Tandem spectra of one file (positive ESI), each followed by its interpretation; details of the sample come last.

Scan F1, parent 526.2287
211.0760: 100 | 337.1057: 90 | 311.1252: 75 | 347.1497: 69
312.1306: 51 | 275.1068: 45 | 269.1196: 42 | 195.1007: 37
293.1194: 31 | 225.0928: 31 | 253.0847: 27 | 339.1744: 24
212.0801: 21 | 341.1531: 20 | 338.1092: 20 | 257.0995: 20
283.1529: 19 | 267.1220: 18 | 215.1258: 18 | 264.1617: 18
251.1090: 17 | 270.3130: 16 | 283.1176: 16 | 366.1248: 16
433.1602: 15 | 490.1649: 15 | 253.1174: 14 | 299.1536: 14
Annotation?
Best ion formula, uncertain: C25H36NO11+. tR 142 s.
Peaks: 433.1602: C18H27NO11+•; 347.1497: C19H23O6+ (C6H13NO5 lost); 312.1306: C11H22NO9+; 283.1529: C15H23O5+; 283.1176: C14H19O6+; 275.1068: C19H15O2+; 269.1196: C20H15N+•; 267.1220: C14H19O5+; 253.0847: C16H13O3+; 211.0760: C14H11O2+; 195.1007: C11H15O3+

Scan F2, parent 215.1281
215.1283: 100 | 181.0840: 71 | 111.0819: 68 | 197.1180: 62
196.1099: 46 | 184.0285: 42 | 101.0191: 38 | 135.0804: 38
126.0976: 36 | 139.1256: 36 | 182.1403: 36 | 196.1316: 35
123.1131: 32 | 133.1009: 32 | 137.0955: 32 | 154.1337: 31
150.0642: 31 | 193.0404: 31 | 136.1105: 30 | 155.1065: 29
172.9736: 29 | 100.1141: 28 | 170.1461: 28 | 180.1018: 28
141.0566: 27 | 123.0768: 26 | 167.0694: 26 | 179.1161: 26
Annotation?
Best ion formula, uncertain: C11H19O4+. Much of the strong signal is not assigned to this ion. tR 148 s.

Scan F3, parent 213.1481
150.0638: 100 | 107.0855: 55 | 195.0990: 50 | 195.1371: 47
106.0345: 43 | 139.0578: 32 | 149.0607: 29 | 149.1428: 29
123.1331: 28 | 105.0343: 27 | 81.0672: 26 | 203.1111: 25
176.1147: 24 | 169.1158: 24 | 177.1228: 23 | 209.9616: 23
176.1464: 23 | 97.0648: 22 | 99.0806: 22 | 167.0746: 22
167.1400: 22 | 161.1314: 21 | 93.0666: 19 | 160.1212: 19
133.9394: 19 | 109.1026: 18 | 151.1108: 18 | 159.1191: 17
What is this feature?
Best ion formula, uncertain: C12H21O3+. Much of the strong signal is not assigned to this ion. tR 274 s.

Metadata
Organism: Homo sapiens
Acquired on: maXis
Preparation in this study: Swabs of body sites and surfboard extracted; C18 reversed-phase LC-MS in positive mode on a maXis QTOF.
Sample metadata: material: skin swab: Head; method: C18 reversed phase, positive mode, maXis
Project: Surferbiome Ireland
Tags: surfer, american gut
